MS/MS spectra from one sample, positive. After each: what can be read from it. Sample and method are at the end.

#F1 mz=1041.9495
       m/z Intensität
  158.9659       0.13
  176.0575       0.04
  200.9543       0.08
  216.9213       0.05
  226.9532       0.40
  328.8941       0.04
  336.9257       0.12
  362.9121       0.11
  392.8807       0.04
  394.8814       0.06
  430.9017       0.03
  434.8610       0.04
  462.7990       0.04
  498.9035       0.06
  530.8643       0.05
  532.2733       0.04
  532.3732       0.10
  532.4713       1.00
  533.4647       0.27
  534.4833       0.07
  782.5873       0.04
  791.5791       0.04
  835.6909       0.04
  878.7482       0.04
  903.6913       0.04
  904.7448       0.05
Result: Ion formula C64H126N2NaO6+; adduct and structure open. This ion alone may not settle the call. Much of the strong signal is not assigned to this ion. tR 539 s.

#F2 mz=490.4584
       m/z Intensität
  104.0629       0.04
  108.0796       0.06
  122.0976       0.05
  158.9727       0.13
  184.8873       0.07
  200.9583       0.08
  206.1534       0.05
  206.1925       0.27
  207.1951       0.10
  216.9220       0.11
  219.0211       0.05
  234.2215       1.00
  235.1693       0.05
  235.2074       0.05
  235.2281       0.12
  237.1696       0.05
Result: Ion formula probably C32H60NO2+. A better scan would help confirm this. Estimated probability 0.72. tR 526 s.
Peak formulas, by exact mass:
108.0796 = C7H10N+
122.0976 = C8H12N+
206.1534 = C13H20NO+
234.2215 = C16H28N+
235.1693 = C15H23O2+
235.2074 = C16H27O+

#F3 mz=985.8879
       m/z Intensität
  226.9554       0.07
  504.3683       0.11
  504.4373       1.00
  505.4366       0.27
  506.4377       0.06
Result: Tentatively the lipid Cer 30:1;O2 (C30H59NO3, [2M+Na]+). This ion alone may not settle the call. Estimated probability 0.66. tR 511 s.

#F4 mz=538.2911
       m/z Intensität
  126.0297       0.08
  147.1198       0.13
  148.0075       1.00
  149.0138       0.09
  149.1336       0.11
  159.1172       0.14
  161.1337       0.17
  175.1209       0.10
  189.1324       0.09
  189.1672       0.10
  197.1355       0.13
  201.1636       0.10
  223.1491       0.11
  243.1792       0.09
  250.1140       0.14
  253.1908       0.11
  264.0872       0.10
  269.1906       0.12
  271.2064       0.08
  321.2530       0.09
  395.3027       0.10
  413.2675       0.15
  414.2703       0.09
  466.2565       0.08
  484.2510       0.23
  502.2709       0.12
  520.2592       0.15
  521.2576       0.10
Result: Neutral losses: 2 H2O to 502.2709. By mass alone: 159.1172 C12H15+, 149.1336 C11H17+. tR 304 s.

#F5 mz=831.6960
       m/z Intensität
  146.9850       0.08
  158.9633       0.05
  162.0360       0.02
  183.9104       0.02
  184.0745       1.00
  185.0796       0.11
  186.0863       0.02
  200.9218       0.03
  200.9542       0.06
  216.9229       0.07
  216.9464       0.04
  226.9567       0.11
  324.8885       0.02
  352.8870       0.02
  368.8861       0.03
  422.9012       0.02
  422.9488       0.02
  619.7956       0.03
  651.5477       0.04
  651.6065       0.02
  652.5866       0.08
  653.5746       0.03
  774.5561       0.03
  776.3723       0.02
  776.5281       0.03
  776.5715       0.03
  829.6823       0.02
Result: Likely formula C47H95N2O7P ([M+H]+, ion C47H96N2O7P+). Estimated probability 0.76. tR 504 s.
Peak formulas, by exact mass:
146.9850 = C4H4O4P+
651.5477 = C35H76N2O6P+

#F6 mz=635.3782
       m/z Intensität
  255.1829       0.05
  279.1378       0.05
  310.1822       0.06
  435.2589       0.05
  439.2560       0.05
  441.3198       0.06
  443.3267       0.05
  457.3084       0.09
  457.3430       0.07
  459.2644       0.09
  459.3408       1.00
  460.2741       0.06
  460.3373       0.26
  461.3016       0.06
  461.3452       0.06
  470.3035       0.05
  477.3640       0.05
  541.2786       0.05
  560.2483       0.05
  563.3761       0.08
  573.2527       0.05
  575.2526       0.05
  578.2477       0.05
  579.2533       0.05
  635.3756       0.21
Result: Likely formula C33H56O10 ([M+Na]+, ion C33H56NaO10+). Likely class: Steroids and steroid derivatives. A better scan would help confirm this. Estimated probability 0.87. tR 315 s.
Peak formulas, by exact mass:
439.2560 = C20H39O10+
459.3408 = C27H48NaO4+
461.3016 = C31H41O3+
635.3756 = C33H56NaO10+ (precursor)
Possible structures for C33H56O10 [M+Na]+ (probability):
cholestane-3,7,12,25-tetrol-3-glucuronide, CC(CCCC(C)(C)O)C1CCC2C3C(O)CC4CC(OC5OC(C(=O)O)C(O)C(O)C5O)CCC4(C)C3CC(O)C12C: 14%
CC(C)CC(CC(C)C1CCC2C3C(O)CC4CC(O)CCC4(C)C3CC(O)C12C)OC1OC(C(=O)O)C(O)C(O)C1O: 3%
not listed: 83%

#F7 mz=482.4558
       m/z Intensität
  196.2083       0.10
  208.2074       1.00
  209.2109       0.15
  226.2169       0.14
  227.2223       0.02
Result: Likely the lipid Cer 30:1;O2 (C30H59NO3, [M+H]+). Estimated probability 0.71. tR 510 s.
Peak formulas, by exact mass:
208.2074 = C14H26N+
226.2169 = C14H28NO+

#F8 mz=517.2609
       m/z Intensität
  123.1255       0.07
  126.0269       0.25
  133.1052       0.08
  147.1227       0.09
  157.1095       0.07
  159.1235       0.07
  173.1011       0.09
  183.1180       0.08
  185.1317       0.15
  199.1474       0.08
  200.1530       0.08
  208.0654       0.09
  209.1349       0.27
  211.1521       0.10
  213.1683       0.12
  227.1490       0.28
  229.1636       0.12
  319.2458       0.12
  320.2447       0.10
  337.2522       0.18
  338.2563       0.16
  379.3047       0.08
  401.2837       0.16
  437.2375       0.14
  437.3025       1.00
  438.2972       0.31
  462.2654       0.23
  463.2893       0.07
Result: Ion formula probably C21H37N6O9+. This spectrum alone may not be enough to confirm it. tR 335 s.

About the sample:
Source given for the study: animalia
Mass spectrometer: maXis
Preparation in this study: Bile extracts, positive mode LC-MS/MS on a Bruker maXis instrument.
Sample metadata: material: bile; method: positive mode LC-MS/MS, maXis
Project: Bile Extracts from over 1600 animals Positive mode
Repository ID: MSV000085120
